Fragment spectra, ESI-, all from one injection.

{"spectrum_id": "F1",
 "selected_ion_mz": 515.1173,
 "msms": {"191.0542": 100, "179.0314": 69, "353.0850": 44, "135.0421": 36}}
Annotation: [M-H]- of C25H24O12, probably 3,4-di-O-caffeoylquinic acid, O=C(C=Cc1ccc(O)c(O)c1)OC1CC(O)(C(=O)O)CC(O)C1OC(=O)C=Cc1ccc(O)c(O)c1. Collision energy 30.
Peak assignments: 191.0542 = C7H11O6- quinate; 353.0850 = C16H17O9-
Structure candidates for C25H24O12 [M-H]-, most likely first: 0.77 3,4-di-O-caffeoylquinic acid, O=C(C=Cc1ccc(O)c(O)c1)OC1CC(O)(C(=O)O)CC(O)C1OC(=O)C=Cc1ccc(O)c(O)c1; 0.05 Isochlorogenic acid A, O=C(C=Cc1ccc(O)c(O)c1)OC1CC(O)(C(=O)O)CC(OC(=O)C=Cc2ccc(O)c(O)c2)C1O; 0.18 other

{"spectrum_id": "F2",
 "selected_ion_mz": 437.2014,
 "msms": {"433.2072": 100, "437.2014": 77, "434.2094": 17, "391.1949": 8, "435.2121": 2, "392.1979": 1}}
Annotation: Ion formula probably C19H33O11-. This scan alone may not settle the call. Some main peaks are unassigned, so the spectrum may be mixed.

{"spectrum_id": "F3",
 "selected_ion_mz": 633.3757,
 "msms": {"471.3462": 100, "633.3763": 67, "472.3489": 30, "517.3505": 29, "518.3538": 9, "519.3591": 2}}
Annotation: Ion formula probably C39H53O7-.
Peak assignments: 471.3462 = C30H47O4-; 517.3505 = C31H49O6-; 633.3763 = precursor
Structure candidates for C39H54O7 [M-H]-, most likely first: 0.11 CC1CCC2(C(=O)O)CCC3(C)C(=CCC4C5(C)CC(O)C(OC(=O)C=Cc6ccc(O)c(O)c6)C(C)(C)C5CCC43C)C2C1C; 0.07 CC1(C)CCC2(C(=O)O)CCC3(C)C(=CCC4C5(C)CC(O)C(OC(=O)C=Cc6ccc(O)c(O)c6)C(C)(C)C5CCC43C)C2C1; 0.06 C=C(C)C1CCC2(COC(=O)C=Cc3ccc(O)c(O)c3)CCC3(C(=O)O)C(CCC4C5(C)CCC(O)C(C)(C)C5CCC43C)C12; 0.76 other

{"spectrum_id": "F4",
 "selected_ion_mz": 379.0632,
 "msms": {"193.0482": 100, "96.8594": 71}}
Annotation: Ion C15H16NaO10-, likely [M-H+HCOONa]- of C14H16O8; structure open. This ion alone may not settle the call. Collision energy 30.
Peak assignments: 193.0482 = C10H9O4-

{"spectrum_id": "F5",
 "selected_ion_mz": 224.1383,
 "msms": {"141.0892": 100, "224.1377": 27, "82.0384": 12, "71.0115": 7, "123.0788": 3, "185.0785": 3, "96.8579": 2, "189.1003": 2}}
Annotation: Ion C11H18N3O2-, likely [M-H]- of C11H19N3O2; structure open. Collision energy 30.
Structure candidates for C11H19N3O2 [M-H]-, most likely first: 0.34 CC(C)=CCCC(C(=O)O)C1CNC(N)=N1; 0.06 CC1CCCC(C2CNC(N)=N2)C(=O)OC1; 0.60 other

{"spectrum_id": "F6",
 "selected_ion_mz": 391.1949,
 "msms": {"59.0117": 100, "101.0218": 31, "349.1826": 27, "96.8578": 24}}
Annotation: Ion formula probably C18H31O9-. This ion alone may not settle the call. Some main peaks are unassigned, so the spectrum may be mixed. Collision energy 30.

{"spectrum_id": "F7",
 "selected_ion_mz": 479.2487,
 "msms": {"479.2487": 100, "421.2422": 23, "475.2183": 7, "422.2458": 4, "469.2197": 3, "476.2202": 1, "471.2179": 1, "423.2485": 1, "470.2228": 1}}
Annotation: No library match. Ranked ion formulas (unconfirmed): C22H39O11- (54% of fragment height).

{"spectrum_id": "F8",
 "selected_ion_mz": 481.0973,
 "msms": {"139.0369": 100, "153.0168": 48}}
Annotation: Tentatively 3-O-Feruloylquinic acid, COc1cc(C=CC(=O)OC2CC(O)(C(=O)O)CC(O)C2O)ccc1O or a related isomer (C17H20O9, [M+CF3COO]-). This ion alone may not settle the call. Collision energy 30.
Peak assignments: 139.0369 = C5H6F3O-; 153.0168 = C7H5O4-

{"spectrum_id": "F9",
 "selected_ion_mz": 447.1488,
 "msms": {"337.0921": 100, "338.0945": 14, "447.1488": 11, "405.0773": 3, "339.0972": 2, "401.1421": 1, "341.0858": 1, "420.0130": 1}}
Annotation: Ion formula probably C19H27O12-. This scan alone may not settle the call.

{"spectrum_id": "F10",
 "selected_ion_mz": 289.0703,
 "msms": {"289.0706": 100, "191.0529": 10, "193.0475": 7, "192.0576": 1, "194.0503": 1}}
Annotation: Ion formula probably C15H13O6-.

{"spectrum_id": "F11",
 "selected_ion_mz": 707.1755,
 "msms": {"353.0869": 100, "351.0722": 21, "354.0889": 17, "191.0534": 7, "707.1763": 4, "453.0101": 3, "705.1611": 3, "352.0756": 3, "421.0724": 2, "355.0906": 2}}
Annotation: Ion formula probably C32H35O18-. This ion alone may not settle the call.

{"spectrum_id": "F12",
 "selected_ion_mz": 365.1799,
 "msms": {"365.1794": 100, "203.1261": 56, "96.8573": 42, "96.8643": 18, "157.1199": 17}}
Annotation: Ion C16H29O9-, likely [M-H]- of C16H30O9; structure open. Collision energy 30.

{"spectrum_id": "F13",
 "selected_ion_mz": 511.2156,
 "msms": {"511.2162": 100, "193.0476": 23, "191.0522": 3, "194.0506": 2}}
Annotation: Ion formula probably C25H35O11-.
Peak assignments: 193.0476 = C10H9O4-; 511.2162 = precursor
